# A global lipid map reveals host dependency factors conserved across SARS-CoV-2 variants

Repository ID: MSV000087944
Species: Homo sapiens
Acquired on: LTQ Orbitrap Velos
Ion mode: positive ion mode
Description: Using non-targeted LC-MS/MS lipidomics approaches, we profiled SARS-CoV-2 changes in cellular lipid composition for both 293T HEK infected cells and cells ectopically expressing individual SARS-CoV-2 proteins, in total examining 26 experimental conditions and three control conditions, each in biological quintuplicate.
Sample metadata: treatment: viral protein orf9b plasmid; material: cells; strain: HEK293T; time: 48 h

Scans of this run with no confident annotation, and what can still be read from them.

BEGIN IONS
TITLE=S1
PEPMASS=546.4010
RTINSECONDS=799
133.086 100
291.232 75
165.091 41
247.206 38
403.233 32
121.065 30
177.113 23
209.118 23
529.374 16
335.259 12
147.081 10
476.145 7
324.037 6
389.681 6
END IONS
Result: [M+NH4]+ of C29H52O8; a weak lead is CCCCCCCCCc1ccc(OCCOCCOCCOCCOCCOCCOCCO)cc1 or something close to it.
Peaks: 529.374 C29H53O8+ (NH3 lost); 403.233 C20H35O8+; 291.232 C19H31O2+; 247.206 C17H27O+; 209.118 C12H17O3+; 165.091 C10H13O2+; 147.081 C10H11O+; 121.065 C8H9O+
Possible structures for C29H52O8 [M+NH4]+ (probability): CCCCCCCCCc1ccc(OCCOCCOCCOCCOCCOCCOCCO)cc1 (21%); CCCCCCC(C)(C)c1ccc(OCCOCCOCCOCCOCCOCCOCCO)cc1 (17%); something else (62%)

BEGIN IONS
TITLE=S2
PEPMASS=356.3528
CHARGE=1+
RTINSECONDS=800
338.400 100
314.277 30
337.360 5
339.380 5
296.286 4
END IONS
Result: Tentative composition C22H46NO2+. Some main peaks are unassigned, so the spectrum may be mixed.

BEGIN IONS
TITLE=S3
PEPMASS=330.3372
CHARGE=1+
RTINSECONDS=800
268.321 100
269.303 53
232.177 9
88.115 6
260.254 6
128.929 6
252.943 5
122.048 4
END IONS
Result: Composition C20H44NO2+; not identified further. This scan alone may not settle the call.
